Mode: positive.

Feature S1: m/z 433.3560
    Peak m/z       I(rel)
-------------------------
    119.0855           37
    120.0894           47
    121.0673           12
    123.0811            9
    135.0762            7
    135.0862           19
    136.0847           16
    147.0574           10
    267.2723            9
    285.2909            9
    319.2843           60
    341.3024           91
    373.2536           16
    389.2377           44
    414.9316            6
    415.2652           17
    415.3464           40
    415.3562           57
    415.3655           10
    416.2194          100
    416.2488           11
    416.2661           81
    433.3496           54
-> Losses from the precursor: H2O to 415.3464. Small ions: 123.0811 C8H11O+, 119.0855 C9H11+. Formula: undetermined. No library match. Eluted at 3.4 min.

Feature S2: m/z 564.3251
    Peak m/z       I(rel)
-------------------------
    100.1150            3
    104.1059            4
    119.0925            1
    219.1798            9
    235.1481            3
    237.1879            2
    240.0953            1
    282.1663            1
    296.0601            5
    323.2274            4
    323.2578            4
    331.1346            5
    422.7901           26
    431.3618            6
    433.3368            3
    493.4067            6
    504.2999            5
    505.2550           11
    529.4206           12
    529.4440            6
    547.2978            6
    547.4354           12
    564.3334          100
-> Losses from the precursor: NH3 to 547.2978, C3H9N to 505.2550. Small ions: 104.1059 C5H14NO+. Formula: undetermined. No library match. Eluted at 2.5 min.

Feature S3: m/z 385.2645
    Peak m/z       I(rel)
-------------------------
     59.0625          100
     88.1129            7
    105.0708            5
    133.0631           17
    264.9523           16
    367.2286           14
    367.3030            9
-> Small ions: 105.0708 C8H9+, 88.1129 C5H14N+. Formula: undetermined. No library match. Eluted at 1.2 min.

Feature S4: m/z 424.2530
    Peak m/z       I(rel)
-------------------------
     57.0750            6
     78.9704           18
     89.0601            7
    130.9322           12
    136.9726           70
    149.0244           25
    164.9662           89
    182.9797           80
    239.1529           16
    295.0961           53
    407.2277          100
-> Ion C20H42NO4S2+, likely [M+NH4]+ of C20H38O4S2; structure open. Eluted at 4.1 min.

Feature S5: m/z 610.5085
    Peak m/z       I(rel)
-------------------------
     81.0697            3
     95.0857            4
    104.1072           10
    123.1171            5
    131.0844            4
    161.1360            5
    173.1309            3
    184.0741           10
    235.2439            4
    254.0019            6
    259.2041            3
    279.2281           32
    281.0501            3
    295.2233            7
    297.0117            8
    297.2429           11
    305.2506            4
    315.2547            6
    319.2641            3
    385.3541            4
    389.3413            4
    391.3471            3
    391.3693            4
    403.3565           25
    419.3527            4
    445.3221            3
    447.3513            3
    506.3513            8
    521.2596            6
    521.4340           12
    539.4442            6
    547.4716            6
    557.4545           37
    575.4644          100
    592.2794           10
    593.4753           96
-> Small ions: 123.1171 C9H15+, 104.1072 C5H14NO+. Formula: undetermined. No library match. Eluted at 2.4 min.

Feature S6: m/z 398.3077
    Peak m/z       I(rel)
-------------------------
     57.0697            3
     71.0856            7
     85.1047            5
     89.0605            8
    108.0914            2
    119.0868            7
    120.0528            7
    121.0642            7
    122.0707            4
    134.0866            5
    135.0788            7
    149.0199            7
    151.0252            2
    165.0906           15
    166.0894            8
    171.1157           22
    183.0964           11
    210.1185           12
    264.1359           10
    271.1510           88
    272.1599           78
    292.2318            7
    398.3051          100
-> Small ions: 119.0868 C9H11+, 89.0605 C4H9O2+, 71.0856 C5H11+. Formula: undetermined. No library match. Eluted at 1.6 min.

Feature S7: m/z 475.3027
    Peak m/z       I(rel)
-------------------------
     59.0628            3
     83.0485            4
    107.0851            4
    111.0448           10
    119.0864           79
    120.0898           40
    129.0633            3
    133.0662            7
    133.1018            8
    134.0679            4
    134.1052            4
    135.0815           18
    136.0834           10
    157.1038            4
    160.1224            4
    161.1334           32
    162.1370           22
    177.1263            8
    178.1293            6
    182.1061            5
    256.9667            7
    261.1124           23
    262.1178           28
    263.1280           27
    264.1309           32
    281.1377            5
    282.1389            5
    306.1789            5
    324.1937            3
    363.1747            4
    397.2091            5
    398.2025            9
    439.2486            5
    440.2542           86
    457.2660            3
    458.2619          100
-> Small ions: 161.1334 C12H17+, 135.0815 C9H11O+, 133.1018 C10H13+, 119.0864 C9H11+, 111.0448 C6H7O2+. Formula: undetermined. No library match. Eluted at 1.0 min.

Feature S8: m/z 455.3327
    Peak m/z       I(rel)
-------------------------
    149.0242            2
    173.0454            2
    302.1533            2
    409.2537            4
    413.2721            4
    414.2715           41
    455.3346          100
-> Tentative composition C24H48NaO6+. This ion alone may not settle the call. Eluted at 3.4 min.

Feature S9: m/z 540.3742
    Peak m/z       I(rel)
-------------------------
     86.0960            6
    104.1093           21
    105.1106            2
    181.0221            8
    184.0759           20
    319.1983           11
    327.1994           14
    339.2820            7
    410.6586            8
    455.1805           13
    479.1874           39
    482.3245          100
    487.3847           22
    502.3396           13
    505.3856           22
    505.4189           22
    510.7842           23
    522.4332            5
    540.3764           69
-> Tentative composition C27H50N5O6+. This spectrum alone may not be enough to confirm it. Eluted at 1.3 min.

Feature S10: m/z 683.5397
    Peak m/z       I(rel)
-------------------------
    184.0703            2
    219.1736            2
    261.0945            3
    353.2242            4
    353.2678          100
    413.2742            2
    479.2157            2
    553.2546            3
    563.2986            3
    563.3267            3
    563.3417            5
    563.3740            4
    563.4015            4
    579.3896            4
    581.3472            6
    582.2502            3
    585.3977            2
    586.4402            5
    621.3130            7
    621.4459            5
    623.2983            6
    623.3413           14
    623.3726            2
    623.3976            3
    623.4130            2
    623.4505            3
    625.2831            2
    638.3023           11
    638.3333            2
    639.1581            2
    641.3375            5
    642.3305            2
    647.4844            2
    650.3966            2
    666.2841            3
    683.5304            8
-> The ion is C38H76NaO8+. This scan alone may not settle the call. (p = 0.90). Eluted at 2.9 min.

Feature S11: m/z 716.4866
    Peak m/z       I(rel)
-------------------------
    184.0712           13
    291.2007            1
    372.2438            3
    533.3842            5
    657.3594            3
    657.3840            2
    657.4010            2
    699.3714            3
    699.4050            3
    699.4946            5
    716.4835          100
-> Tentative composition C38H71NO9P+. Eluted at 3.2 min.

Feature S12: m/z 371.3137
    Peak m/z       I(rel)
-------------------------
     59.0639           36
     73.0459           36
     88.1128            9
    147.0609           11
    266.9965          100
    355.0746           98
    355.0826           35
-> Likely siloxane background ion. (p = 0.95). Eluted at 3.0 min.

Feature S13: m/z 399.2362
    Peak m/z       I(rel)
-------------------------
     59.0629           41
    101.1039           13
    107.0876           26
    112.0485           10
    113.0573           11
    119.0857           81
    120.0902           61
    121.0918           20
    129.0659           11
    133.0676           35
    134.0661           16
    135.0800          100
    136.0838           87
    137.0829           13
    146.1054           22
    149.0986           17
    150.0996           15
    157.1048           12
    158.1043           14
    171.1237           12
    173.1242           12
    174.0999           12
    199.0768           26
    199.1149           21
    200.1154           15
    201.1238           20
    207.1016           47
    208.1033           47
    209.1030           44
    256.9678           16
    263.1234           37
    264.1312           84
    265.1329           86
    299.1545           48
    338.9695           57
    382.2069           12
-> Small ions: 119.0857 C9H11+. Formula: undetermined. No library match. Eluted at 1.2 min.

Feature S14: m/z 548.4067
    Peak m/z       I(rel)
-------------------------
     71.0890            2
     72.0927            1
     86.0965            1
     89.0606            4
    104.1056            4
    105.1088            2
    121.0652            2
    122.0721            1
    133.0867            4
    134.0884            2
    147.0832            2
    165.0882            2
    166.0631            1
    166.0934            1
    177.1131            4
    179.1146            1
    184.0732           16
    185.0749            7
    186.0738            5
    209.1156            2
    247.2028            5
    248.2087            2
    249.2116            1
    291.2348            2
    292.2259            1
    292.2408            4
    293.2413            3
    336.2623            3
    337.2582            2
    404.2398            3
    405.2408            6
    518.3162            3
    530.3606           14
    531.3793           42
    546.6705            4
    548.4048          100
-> Losses from the precursor: NH3 to 531.3793. Small ions: 133.0867 C6H13O3+, 89.0606 C4H9O2+. Formula: undetermined. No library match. Eluted at 1.5 min.

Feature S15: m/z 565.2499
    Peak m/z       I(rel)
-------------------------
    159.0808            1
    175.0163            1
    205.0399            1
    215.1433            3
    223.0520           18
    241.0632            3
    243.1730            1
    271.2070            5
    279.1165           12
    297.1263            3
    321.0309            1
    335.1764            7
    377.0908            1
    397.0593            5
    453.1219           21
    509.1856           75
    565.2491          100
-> Tentative composition C29H43O7P2+. (p = 0.58). Eluted at 4.8 min.
Peak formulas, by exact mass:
m/z 565.2491 precursor
m/z 509.1856 C25H35O7P2+ (loss of C4H8)
m/z 453.1219 C21H27O7P2+
m/z 397.0593 C17H19O7P2+
m/z 271.2070 C19H27O+
m/z 223.0520 C11H12O3P+
m/z 215.1433 C15H19O+

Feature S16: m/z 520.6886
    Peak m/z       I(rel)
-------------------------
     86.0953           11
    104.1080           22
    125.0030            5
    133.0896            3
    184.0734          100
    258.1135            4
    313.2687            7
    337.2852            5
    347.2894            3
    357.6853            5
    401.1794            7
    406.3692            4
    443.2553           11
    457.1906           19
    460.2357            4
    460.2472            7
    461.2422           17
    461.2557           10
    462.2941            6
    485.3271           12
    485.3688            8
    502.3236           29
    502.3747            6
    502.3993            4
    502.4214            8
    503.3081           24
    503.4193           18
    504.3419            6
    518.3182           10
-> Small ions: 104.1080 C5H14NO+, 86.0953 C5H12N+. Formula: undetermined. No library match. Eluted at 1.8 min.

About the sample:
Species: Homo sapiens
Study design: Plasma lipidomics of patients with metabolic syndrome across several clinic visits, compared with control subjects. Pooled plasma, experiment pools and lipid standards serve as quality controls.
Material: plasma
Clinical group: control
Study: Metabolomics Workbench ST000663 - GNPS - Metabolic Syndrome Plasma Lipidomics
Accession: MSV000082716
